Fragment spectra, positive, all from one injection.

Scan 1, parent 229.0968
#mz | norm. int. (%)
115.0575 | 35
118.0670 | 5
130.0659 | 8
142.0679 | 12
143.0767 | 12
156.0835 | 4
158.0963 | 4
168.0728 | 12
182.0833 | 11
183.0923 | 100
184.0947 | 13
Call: C13H13N2O2+; most likely C13H12N2O2 as [M+H]+. No structure assigned. This scan alone may not settle the call. RT = 3.1 min.
Chance of each structure for C13H12N2O2 [M+H]+: CC1=NC(C(=O)O)Cc2c1[nH]c1ccccc21 (14%) | 2-(4,9-dihydro-3H-pyrido[3,4-b]indol-1-yl)acetic acid, O=C(O)CC1=NCCc2c1[nH]c1ccccc21 (3%) | other (83%)
Annotated peaks: 183.0923 C12H11N2+ loss of CH2O2 | 182.0833 C12H10N2+• | 130.0659 C9H8N+ loss of C4H5NO2

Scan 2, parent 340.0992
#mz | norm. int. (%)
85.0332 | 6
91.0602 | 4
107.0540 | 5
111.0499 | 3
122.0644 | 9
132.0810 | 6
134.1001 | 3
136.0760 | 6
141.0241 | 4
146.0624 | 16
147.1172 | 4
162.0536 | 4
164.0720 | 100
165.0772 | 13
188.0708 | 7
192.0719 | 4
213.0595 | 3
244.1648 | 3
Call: C15H18NO8+; most likely C15H17NO8 as [M+H]+. No structure assigned. RT = 3.2 min.
Annotated peaks: 188.0708 C11H10NO2+ | 164.0720 C9H10NO2+ | 136.0760 C8H10NO+ | 132.0810 C9H10N+

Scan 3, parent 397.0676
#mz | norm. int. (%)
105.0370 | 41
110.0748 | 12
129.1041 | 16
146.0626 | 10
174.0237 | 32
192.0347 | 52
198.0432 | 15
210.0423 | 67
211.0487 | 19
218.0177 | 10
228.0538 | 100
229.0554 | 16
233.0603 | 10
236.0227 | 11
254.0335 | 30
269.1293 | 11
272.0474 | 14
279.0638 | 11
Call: Formula candidates: C16H17N2O8S+, score 0.33. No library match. RT = 2.7 min

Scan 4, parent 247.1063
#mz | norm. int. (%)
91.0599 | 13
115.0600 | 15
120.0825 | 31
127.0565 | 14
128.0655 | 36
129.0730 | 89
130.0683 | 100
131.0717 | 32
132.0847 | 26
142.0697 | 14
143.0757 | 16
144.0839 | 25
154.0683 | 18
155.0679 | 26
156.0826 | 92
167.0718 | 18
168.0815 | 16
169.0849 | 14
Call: C13H15N2O3+; most likely C13H14N2O3 as [M+H]+. No structure assigned. Some main peaks are unassigned, so the spectrum may be mixed. RT = 2.8 min

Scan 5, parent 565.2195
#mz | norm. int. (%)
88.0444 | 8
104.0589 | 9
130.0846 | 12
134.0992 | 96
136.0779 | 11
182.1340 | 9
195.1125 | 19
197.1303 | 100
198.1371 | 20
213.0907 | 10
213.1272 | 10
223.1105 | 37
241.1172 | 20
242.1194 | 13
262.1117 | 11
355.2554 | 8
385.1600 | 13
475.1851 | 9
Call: [M+H]+ of C28H29F5N4O3; a weak lead is CNC(Cc1ccccc1)C(=O)N1CCCC1C(=O)NC(Cc1c[nH]c2ccccc12)C(=O)C(F)(F)C(F)(F)F or something close to it. This scan alone may not settle the call. RT = 2.7 min.
Chance of each structure for C28H29F5N4O3 [M+H]+: CNC(Cc1ccccc1)C(=O)N1CCCC1C(=O)NC(Cc1c[nH]c2ccccc12)C(=O)C(F)(F)C(F)(F)F (63%) | other (37%)
Annotated peaks: 241.1172 C9H16F3N2O2+ | 213.1272 C15H17O+ | 213.0907 C14H13O2+ | 197.1303 C7H18FN2O3+ | 195.1125 C10H15N2O2+ | 136.0779 C5H11FNO2+

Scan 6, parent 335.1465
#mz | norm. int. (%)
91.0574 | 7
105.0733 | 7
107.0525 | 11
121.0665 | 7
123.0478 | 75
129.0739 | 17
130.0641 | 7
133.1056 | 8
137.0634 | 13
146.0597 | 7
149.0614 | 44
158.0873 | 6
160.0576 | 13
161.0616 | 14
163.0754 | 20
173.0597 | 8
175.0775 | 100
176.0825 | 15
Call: C18H23O6+; most likely C18H22O6 as [M+H]+. No structure assigned. Some main peaks are unassigned, so the spectrum may be mixed. RT = 3.3 min

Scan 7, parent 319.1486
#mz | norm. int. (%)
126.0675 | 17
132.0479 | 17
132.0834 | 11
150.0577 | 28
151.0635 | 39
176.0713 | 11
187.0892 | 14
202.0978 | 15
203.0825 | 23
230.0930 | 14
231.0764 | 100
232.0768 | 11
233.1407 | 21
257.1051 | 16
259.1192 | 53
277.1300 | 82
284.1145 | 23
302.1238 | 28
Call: C14H19N6O3+; most likely C14H18N6O3 as [M+H]+. No structure assigned. RT = 3.0 min.
Annotated peaks: 302.1238 C14H16N5O3+ loss of NH3 | 284.1145 C14H14N5O2+ loss of H2O + NH3 | 277.1300 C13H17N4O3+ loss of CH2N2 | 259.1192 C13H15N4O2+ loss of CH4N2O | 257.1051 C13H13N4O2+ loss of CH6N2O | 233.1407 C12H17N4O+ loss of C2H2N2O2 | 231.0764 C12H11N2O3+ loss of C2H8N4 | 230.0930 C12H12N3O2+ loss of C2H7N3O | 203.0825 C11H11N2O2+ | 202.0978 C11H12N3O+ | 176.0713 C10H10NO2+ | 151.0635 C8H9NO2+•

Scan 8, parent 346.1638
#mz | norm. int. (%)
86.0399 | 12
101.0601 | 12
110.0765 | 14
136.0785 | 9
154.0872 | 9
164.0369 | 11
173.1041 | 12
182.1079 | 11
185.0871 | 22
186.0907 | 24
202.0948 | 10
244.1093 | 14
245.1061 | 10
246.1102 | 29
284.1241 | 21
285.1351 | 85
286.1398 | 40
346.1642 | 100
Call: Tentative composition C19H24NO5+. RT = 2.6 min.
Annotated peaks: 346.1642 C19H24NO5+ precursor | 285.1351 C17H19NO3+• | 245.1061 C14H15NO3+• | 244.1093 C15H16O3+• | 186.0907 C12H12NO+ | 182.1079 C14H14+• | 154.0872 C8H12NO2+ | 101.0601 C5H9O2+

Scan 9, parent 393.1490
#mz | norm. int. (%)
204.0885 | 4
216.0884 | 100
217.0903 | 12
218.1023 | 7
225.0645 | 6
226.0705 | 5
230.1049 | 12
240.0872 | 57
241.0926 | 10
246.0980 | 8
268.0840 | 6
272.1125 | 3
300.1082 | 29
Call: Tentatively COC(=O)NC(C(=O)OC)C(O)Cc1c(C)nc2n(C)c3nc[nH]c3c(=O)n12 (C16H20N6O6, [M+H]+). Class: Carboxylic acids and derivatives. RT = 3.1 min.
Chance of each structure for C16H20N6O6 [M+H]+: COC(=O)NC(C(=O)OC)C(O)Cc1c(C)nc2n(C)c3nc[nH]c3c(=O)n12 (64%) | COC(=O)NC(CC(O)c1c(C)nc2n(C)c3nc[nH]c3c(=O)n12)C(=O)OC (in silico) (3%) | other (33%)
Annotated peaks: 300.1082 C14H14N5O3+ loss of C2H7NO3 | 230.1049 C11H12N5O+ | 226.0705 C10H12NO5+

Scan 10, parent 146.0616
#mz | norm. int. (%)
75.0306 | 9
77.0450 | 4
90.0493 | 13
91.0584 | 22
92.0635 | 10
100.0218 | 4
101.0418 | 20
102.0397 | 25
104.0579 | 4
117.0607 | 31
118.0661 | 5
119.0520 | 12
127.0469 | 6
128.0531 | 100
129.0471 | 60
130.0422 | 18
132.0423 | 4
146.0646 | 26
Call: Tentative composition C6H12NOS+. Possibly formed in the source. RT = 3.2 min.
Annotated peaks: 146.0646 C6H12NOS+ precursor | 128.0531 C6H10NS+ loss of H2O | 119.0520 C5H11OS+ loss of HCN | 101.0418 C5H9S+ loss of CH3NO | 91.0584 C4H11S+ loss of C2HNO

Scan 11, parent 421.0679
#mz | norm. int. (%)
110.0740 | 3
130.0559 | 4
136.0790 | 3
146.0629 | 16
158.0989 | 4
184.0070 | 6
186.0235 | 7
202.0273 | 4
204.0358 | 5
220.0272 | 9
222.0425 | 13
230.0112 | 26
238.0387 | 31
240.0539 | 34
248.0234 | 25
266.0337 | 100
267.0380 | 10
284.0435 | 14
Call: Formula candidates: C18H17N2O8S+, score 0.25. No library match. RT = 3.2 min

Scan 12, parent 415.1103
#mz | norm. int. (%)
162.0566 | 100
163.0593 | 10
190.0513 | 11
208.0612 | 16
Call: Composition C20H19N2O8+; not identified further. RT = 2.8 min

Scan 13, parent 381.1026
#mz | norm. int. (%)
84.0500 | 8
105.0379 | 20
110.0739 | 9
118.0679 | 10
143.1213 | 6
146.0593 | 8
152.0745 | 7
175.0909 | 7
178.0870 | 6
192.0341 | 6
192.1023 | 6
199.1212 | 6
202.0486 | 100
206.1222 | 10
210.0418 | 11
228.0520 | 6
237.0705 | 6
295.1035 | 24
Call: Composition C18H18N2NaO6+; not identified further. This scan alone may not settle the call. RT = 2.7 min.
Annotated peaks: 228.0520 C9H10NO6+ | 192.1023 C11H14NO2+ | 178.0870 C10H12NO2+ | 146.0593 C9H8NO+

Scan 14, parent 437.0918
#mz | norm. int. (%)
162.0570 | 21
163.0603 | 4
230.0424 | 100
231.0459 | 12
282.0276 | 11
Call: Tentative composition C20H18N2NaO8+. RT = 2.9 min.
Annotated peaks: 230.0424 C10H9NNaO4+

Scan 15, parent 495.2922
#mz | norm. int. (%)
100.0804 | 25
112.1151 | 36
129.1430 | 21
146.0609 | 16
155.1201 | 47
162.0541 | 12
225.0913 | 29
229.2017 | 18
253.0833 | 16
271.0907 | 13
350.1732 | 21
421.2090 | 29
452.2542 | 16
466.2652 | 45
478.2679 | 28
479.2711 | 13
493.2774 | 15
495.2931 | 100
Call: Composition C28H39N4O4+; not identified further. This scan alone may not settle the call. RT = 3.2 min

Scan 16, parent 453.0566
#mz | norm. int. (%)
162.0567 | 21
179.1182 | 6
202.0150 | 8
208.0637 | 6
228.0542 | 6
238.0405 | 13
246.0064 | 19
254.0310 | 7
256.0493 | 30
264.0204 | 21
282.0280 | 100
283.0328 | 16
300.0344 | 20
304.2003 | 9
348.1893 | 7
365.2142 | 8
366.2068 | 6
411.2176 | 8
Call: Formula candidates: C18H17N2O10S+, score 0.23. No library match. RT = 2.9 min

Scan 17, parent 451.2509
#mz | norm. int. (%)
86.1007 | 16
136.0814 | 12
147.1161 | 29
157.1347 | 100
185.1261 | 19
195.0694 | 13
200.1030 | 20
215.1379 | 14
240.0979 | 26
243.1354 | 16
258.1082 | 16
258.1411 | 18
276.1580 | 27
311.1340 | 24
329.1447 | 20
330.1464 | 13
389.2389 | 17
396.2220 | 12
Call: Tentative composition C20H36N4NaO6+. This ion alone may not settle the call. RT = 3.1 min.
Annotated peaks: 258.1411 C9H21N3NaO4+ | 240.0979 C10H14N3O4+ | 200.1030 C8H14N3O3+ | 195.0694 C13H9NO+• | 185.1261 C7H18N2NaO2+ | 157.1347 C8H17N2O+ | 147.1161 C11H15+

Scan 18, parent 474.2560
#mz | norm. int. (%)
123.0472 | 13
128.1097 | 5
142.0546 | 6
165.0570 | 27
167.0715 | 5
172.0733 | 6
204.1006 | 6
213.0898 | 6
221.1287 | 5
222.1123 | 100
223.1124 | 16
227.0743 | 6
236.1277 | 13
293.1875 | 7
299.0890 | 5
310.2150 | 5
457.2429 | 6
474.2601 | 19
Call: [M+H]+ of C25H35N3O6; a weak lead is Di-dihydrocaffeoyl spermidine, O=C(CCc1ccc(O)c(O)c1)NCCCCNCCCNC(=O)CCc1ccc(O)c(O)c1 or something close to it. RT = 3.1 min.
Chance of each structure for C25H35N3O6 [M+H]+: Di-dihydrocaffeoyl spermidine, O=C(CCc1ccc(O)c(O)c1)NCCCCNCCCNC(=O)CCc1ccc(O)c(O)c1 (44%) | NCCCCN(CCCNC(=O)CCc1ccc(O)c(O)c1)C(=O)CCc1ccc(O)c(O)c1 (4%) | other (52%)
Annotated peaks: 474.2601 C25H36N3O6+ precursor | 293.1875 C16H25N2O3+ | 236.1277 C13H18NO3+ | 223.1124 C16H15O+ | 222.1123 C12H16NO3+ | 221.1287 C12H17N2O2+ | 167.0715 C9H11O3+ | 165.0570 C12H7N+•

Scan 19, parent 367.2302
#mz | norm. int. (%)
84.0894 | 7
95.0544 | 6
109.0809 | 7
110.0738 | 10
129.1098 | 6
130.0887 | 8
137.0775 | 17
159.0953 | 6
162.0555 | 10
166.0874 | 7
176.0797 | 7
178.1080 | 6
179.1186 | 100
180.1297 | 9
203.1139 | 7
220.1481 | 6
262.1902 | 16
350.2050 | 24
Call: C18H31N4O4+; most likely C18H30N4O4 as [M+H]+. No structure assigned. This scan alone may not settle the call. RT = 3.0 min.
Annotated peaks: 262.1902 C15H24N3O+ | 203.1139 C7H15N4O3+ | 179.1186 C10H15N2O+ | 178.1080 C7H16NO4+ | 166.0874 C9H12NO2+ | 162.0555 C9H8NO2+

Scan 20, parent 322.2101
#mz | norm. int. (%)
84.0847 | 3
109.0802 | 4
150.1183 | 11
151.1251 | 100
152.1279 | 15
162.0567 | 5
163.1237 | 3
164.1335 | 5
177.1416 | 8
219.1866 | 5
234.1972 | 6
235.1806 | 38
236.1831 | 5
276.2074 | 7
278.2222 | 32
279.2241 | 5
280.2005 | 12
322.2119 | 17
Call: Neutral losses: C2H2O to 280.2005, CO2 to 278.2222. No formula scored well. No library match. RT = 2.8 min

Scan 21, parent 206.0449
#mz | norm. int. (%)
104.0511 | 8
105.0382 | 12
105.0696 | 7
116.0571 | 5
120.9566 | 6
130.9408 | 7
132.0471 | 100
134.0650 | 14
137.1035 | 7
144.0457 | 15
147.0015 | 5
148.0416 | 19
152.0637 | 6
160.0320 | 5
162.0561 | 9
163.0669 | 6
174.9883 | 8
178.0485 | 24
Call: C10H8NO4+; most likely C10H7NO4 as [M+H]+. No structure assigned. Some main peaks are unassigned, so the spectrum may be mixed. RT = 2.6 min

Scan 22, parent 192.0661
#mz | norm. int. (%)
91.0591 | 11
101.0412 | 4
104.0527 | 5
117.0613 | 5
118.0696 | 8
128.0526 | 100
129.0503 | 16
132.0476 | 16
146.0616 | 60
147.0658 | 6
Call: Tentatively N-acetyl-dl-methionine, CSCCC(NC(C)=O)C(=O)O (C7H13NO3S, [M+H]+). Class: Carboxylic acids and derivatives. RT = 3.1 min.
Chance of each structure for C7H13NO3S [M+H]+: N-acetyl-dl-methionine, CSCCC(NC(C)=O)C(=O)O (51%) | CC(=O)CNC(CCS)C(=O)O (5%) | other (44%)
Annotated peaks: 132.0476 C5H10NOS+ loss of C2H4O2 | 128.0526 C6H10NS+ loss of CH2O2 + H2O | 118.0696 C5H12NS+ loss of C2H2O3 | 104.0527 C4H10NS+ loss of C3H4O3

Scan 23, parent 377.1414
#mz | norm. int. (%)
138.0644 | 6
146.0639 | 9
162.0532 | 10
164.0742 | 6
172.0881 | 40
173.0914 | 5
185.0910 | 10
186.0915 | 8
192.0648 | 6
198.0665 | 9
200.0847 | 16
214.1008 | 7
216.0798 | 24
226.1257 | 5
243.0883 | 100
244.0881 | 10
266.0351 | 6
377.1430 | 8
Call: Likely Riboflavin, Cc1cc2nc3c(=O)[nH]c(=O)nc-3n(CC(O)C(O)C(O)CO)c2cc1C (C17H20N4O6, [M+H]+). Class: Pteridines and derivatives. RT = 3.2 min.
Chance of each structure for C17H20N4O6 [M+H]+: Riboflavin, Cc1cc2nc3c(=O)[nH]c(=O)nc-3n(CC(O)C(O)C(O)CO)c2cc1C (73%) | Cc1cc2nc(-c3nnco3)c(=O)n(CC(O)C(O)C(O)CO)c2cc1C (6%) | Cc1cc2nc3[nH]c(=O)n(CC(O)C(O)C(O)CO)c(=O)c3nc2cc1C (5%) | other (16%)
Annotated peaks: 377.1430 C17H21N4O6+ precursor | 244.0881 C16H10N3+ | 216.0798 C16H10N+ | 200.0847 C13H12O2+• | 198.0665 C11H8N3O+ | 192.0648 C10H10NO3+ | 186.0915 C12H12NO+ | 185.0910 C8H13N2O3+ | 172.0881 C10H10N3+

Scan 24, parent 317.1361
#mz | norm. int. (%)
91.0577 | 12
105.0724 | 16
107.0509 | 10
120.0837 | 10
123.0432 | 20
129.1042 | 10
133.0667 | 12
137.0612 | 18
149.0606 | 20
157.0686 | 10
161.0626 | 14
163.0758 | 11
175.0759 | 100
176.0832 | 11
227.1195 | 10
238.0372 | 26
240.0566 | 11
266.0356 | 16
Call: C18H21O5+; most likely C18H20O5 as [M+H]+. No structure assigned. RT = 3.3 min.
Chance of each structure for C18H20O5 [M+H]+: C=C(C)C1Oc2cc(O)c(C(C)=O)cc2C1OC(=O)C(C)=CC (15%) | 1-[4-[2-hydroxy-3-(4-methoxyphenoxy)propoxy]phenyl]ethanone, COc1ccc(OCC(O)COc2ccc(C(C)=O)cc2)cc1 (4%) | C=C(C)C1Oc2cc(C(C)=O)c(O)cc2C1OC(=O)C(C)=CC (4%) | other (77%)
Annotated peaks: 176.0832 C11H12O2+• | 175.0759 C11H11O2+ | 163.0758 C10H11O2+ | 149.0606 C9H9O2+ | 123.0432 C7H7O2+

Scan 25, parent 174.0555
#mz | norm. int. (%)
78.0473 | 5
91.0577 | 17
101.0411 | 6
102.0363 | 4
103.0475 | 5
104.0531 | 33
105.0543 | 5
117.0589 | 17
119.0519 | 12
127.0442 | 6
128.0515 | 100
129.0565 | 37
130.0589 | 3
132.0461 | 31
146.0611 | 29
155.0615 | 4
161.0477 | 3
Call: Neutral losses: CO to 146.0611, C2H2O to 132.0461, CH2O2 to 128.0515. No formula scored well. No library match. RT = 3.2 min

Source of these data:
Sample origin: Mus musculus
Instrument: maXis 4G
Time: time point 1
Treatment: taurocholic acid gavage
Material: feces
Extract: methanol-water (7:3)
Title: Bile acids gavage experiment
Keywords: bile acids, mice
Repository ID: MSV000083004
